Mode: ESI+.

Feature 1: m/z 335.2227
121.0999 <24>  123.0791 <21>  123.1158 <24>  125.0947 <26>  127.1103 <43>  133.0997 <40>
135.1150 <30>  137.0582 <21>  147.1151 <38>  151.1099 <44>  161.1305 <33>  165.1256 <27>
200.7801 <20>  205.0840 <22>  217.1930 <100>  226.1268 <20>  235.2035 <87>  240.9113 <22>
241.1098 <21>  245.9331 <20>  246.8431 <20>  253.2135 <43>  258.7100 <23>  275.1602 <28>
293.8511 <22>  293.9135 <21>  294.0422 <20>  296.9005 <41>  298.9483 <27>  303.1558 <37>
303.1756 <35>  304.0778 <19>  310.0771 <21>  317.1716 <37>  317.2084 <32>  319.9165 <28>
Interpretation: Tentative formulas, best first: C17H35O4S+, score 0.87. If right, neutral C17H34O4S, [M+H]+. Under C17H35O4S+: fragment formulas: 253.2135 C16H29O2+, 235.2035 C16H27O+, 217.1930 C16H25+, 165.1256 C11H17O+, 161.1305 C12H17+, 151.1099 C10H15O+, 147.1151 C11H15+, 137.0582 C8H9O2+, 135.1150 C10H15+, 133.0997 C10H13+, 127.1103 C8H15O+, 125.0947 C8H13O+, 123.1158 C9H15+, 123.0791 C8H11O+, 121.0999 C9H13+. Eluted at 7.3 min.

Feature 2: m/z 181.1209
121.0638 <2>(C8H9O+)  121.1001 <12>(C9H13+)  123.0793 <2>(C8H11O+)  125.0586 <2>(C7H9O2+)  130.0765 <1>  135.0793 <1>
135.1156 <29>(C10H15+)  137.1313 <1>(C10H17+)  139.0741 <5>(C8H11O2+)  139.9866 <18>  145.0999 <10>(C11H13+)  153.1260 <2>(C10H17O+)
163.1102 <25>(C11H15O+)  181.1206 <100>(precursor)
Interpretation: Tentatively Dihydroactinidiolide, CC1(C)CCCC2(C)OC(=O)C=C12 (C11H16O2, [M+H]+). Eluted at 7.3 min.
Structure candidates for C11H16O2 [M+H]+, most likely first: Dihydroactinidiolide, CC1(C)CCCC2(C)OC(=O)C=C12: 57% | 4-[(Z)-hex-1-enyl]-2-methyl-2H-furan-5-one, CCCCC=CC1=CC(C)OC1=O: 6% | 6,6,7a-trimethyl-5,7-dihydro-1H-cyclopenta[c]pyran-3-one, CC1(C)CC2=CC(=O)OCC2(C)C1: 3% | none of these: 34%

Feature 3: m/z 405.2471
121.1002 <3>  137.0445 <100>(C5H5N4O+)  251.1983 <3>  387.2355 <11>(C21H31N4O3+)  405.2463 <65>(precursor)
Interpretation: C21H33N4O4+; most likely C21H32N4O4 as [M+H]+. No structure assigned. Eluted at 7.2 min.
Structure candidates for C21H32N4O4 [M+H]+, most likely first: O=C(O)CCCCCCCCCCCCCCC(=O)n1cnc2c(=O)[nH]cnc21 (in silico): 7% | CCCCCCC(C(=O)CCCCCCCC(=O)O)n1cnc2c(=O)[nH]cnc21 (in silico): 3% | none of these: 90%

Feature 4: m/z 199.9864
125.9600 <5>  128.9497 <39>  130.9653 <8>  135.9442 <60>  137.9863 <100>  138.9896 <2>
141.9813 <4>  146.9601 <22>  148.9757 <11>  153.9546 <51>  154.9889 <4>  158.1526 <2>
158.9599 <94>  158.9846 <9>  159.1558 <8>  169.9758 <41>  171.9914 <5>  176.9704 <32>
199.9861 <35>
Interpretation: Reads as inorganic or metal-containing ion. Eluted at 7.1 min.

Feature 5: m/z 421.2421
153.0393 <100>(C5H5N4O2+)  154.0232 <3>  155.1052 <6>(C9H15O2+)  223.2036 <4>(C15H27O+)  251.1982 <6>(C16H27O2+)  403.2304 <16>(C21H31N4O4+)
421.2414 <19>(precursor)
Interpretation: C21H33N4O5+; most likely C21H32N4O5 as [M+H]+. No structure assigned. Eluted at 7.1 min.

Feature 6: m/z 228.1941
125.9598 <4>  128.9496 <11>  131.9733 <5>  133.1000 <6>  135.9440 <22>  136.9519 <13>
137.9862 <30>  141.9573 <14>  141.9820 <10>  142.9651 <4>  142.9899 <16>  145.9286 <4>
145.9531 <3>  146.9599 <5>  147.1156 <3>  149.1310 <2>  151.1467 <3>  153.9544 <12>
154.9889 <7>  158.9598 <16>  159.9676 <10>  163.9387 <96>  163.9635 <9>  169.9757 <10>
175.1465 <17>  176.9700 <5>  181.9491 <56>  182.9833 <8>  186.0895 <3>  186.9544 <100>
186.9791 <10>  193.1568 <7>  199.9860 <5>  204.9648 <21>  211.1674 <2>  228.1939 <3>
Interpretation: Tentative composition C13H26NO2+. Much of the strong signal is not assigned to this ion. Eluted at 7.3 min.

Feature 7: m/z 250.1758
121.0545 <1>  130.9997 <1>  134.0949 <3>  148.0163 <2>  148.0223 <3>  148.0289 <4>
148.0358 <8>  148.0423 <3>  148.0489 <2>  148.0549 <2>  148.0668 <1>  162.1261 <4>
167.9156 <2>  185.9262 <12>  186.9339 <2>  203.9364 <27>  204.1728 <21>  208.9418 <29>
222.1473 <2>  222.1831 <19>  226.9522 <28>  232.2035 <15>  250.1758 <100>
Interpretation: Tentative composition C13H25NNaO2+. This ion alone may not settle the call. Eluted at 7.2 min.

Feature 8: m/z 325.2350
121.0635 <11>(C8H9O+)  121.1000 <33>(C9H13+)  123.1156 <23>(C9H15+)  125.0949 <30>(C8H13O+)  131.0846 <12>(C10H11+)  133.0998 <13>(C10H13+)
135.1155 <25>(C10H15+)  137.0948 <19>(C9H13O+)  139.1104 <13>(C9H15O+)  141.1260 <66>(C9H17O+)  147.1156 <11>(C11H15+)  149.0943 <16>(C10H13O+)
149.1309 <11>(C11H17+)  153.0896 <11>(C9H13O2+)  155.1053 <100>(C9H15O2+)  161.0944 <13>(C11H13O+)  163.1103 <17>(C11H15O+)  165.1259 <16>(C11H17O+)
167.1049 <11>(C10H15O2+)  181.0849 <11>(C10H13O3+)  205.1205 <14>  215.1782 <11>(C16H23+)  223.1310 <11>(C13H19O3+)  223.2036 <68>(C15H27O+)
233.1875 <17>(C16H25O+)  247.1664 <10>(C16H23O2+)  251.1984 <37>(C16H27O2+)  261.1822 <15>(C17H25O2+)  265.1769 <10>(C16H25O3+)  271.1670 <33>
284.2925 <57>  289.1393 <11>  289.1775 <48>  307.1881 <34>  307.2242 <13>(C19H31O3+)  325.2322 <49>(precursor)
Interpretation: Tentative composition C19H33O4+. Eluted at 7.2 min.

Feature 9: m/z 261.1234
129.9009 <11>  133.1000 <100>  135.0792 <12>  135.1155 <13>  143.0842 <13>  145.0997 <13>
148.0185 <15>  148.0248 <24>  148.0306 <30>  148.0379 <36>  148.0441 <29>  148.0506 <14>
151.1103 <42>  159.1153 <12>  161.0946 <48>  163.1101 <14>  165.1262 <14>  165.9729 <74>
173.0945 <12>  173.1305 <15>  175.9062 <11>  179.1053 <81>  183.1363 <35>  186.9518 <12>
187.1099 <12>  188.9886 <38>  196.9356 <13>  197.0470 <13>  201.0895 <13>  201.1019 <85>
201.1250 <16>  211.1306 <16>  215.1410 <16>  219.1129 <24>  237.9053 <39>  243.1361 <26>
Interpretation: Neutral losses: C2H2O to 219.1129, C2H4O2 to 201.1019. By mass alone: 173.1305 C13H17+, 165.1262 C11H17O+, 163.1101 C11H15O+, 159.1153 C12H15+, 151.1103 C10H15O+, 145.0997 C11H13+, 143.0842 C11H11+, 135.1155 C10H15+, 135.0792 C9H11O+, 133.1000 C10H13+. Tentative formulas, best first: C12H22O4P+, score 0.20. Eluted at 7.0 min.

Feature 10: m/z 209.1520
120.9799 <12>  121.0636 <5>(C8H9O+)  121.1001 <23>(C9H13+)  123.0792 <7>(C8H11O+)  123.1157 <100>(C9H15+)  125.0947 <8>(C8H13O+)
125.9851 <50>  126.9707 <12>  126.9884 <15>  131.0842 <9>(C10H11+)  133.1000 <83>(C10H13+)  135.0793 <19>(C9H11O+)
135.1155 <12>(C10H15+)  135.9688 <10>  137.0946 <5>(C9H13O+)  143.9955 <46>  144.9989 <12>  145.0997 <8>(C11H13+)
147.1149 <5>(C11H15+)  148.0226 <6>  148.0289 <7>  148.0358 <12>  148.0423 <6>  148.0487 <5>
149.0947 <14>(C10H13O+)  149.1311 <27>(C11H17+)  151.1102 <6>(C10H15O+)  158.9846 <15>  163.1466 <47>(C12H19+)  167.0113 <33>
167.1415 <26>(C11H19O+)  168.0147 <16>  173.1308 <24>(C13H17+)  191.1049 <8>  191.1413 <34>(C13H19O+)  209.1519 <57>(precursor)
Interpretation: C13H21O2+; most likely C13H20O2 as [M+H]+. No structure assigned. Eluted at 7.2 min.

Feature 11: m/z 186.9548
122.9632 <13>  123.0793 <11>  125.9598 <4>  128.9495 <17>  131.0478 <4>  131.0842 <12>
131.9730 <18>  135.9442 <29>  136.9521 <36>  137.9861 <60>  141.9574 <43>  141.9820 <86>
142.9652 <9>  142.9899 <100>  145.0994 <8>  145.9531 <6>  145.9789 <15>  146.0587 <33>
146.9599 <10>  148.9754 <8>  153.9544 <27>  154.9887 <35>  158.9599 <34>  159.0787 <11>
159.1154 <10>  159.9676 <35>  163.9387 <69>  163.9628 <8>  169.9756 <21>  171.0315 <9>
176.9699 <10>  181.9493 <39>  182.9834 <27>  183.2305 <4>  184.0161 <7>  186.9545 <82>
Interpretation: Reads as inorganic or metal-containing ion. Eluted at 7.3 min.

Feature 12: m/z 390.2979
122.0954 <38>(C8H12N+)  125.0946 <4>(C8H13O+)  135.0784 <1>  159.9780 <1>  163.1102 <1>  189.1100 <2>
251.1974 <1>  252.2555 <1>  269.1824 <1>  317.0603 <1>  372.2144 <2>  390.2968 <100>(precursor)
Interpretation: Tentative composition C24H40NO3+. Eluted at 7.0 min.
Structure candidates for C24H39NO3 [M+H]+, most likely first: O=C(O)CCCCCCCCCCCCCCC(=O)NCCc1ccccc1 (in silico): 11% | none of these: 89%

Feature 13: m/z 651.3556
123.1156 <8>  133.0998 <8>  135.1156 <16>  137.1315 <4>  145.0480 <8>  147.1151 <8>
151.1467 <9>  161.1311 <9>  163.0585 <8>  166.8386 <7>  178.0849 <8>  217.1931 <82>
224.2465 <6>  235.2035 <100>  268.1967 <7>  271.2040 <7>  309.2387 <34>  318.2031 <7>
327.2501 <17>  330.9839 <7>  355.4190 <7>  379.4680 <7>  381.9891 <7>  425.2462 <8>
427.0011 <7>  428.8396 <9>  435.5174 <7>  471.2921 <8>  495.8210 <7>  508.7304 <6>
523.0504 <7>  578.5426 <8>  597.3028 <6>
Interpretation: By mass alone: 163.0585 C6H11O5+, 161.1311 C12H17+, 151.1467 C11H19+, 147.1151 C11H15+, 145.0480 C6H9O4+, 135.1156 C10H15+, 133.0998 C10H13+, 123.1156 C9H15+. Tentative formulas, best first: C32H51N4O10+, score 0.14; C31H55O14+, score 0.10. Eluted at 7.1 min.

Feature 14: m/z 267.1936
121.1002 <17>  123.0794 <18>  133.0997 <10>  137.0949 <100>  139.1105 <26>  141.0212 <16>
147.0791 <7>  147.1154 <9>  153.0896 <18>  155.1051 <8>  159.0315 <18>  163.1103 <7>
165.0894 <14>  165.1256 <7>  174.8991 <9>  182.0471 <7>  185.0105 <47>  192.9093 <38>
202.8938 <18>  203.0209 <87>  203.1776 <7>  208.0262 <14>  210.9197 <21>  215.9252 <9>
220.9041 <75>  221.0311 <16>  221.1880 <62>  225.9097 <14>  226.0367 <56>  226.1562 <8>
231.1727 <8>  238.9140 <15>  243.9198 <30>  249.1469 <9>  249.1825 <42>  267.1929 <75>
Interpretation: C16H27O3+; most likely C16H26O3 as [M+H]+. No structure assigned. Much of the strong signal is not assigned to this ion. Eluted at 7.0 min.

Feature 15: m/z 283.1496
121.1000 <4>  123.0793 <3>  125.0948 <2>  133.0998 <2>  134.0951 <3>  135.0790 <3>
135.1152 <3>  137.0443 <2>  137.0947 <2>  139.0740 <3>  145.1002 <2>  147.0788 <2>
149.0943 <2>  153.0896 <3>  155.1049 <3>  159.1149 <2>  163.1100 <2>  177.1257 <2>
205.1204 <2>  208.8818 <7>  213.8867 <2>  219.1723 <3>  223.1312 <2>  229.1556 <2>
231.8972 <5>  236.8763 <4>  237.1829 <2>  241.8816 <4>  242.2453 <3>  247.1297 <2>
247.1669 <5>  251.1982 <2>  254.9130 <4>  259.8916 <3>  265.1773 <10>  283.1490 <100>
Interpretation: Tentative composition C13H24NaO5+. This ion alone may not settle the call. Eluted at 7.0 min.

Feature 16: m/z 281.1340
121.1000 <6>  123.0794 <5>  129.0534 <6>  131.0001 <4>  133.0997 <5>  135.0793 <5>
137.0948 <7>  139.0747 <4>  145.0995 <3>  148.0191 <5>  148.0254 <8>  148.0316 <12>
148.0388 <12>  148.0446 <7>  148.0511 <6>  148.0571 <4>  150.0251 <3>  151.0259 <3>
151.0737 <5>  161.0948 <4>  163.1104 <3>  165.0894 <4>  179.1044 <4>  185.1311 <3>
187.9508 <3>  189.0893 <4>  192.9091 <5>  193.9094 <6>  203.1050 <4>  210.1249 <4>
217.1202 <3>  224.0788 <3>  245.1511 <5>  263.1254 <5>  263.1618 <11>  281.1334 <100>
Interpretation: Ion formula C13H22NaO5+; adduct and structure open. This ion alone may not settle the call. Eluted at 7.2 min.

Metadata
Instrument: Orbitrap Fusion
Preparation in this study: Positive mode LC-MS/MS on an Orbitrap Fusion; MS2 acquisition.
Method: positive mode, MS2, Orbitrap Fusion
Title: DOM Interlab-LCMS 2021 - lab20
Tags: Marine DOM, algal extracts, interlab study
Repository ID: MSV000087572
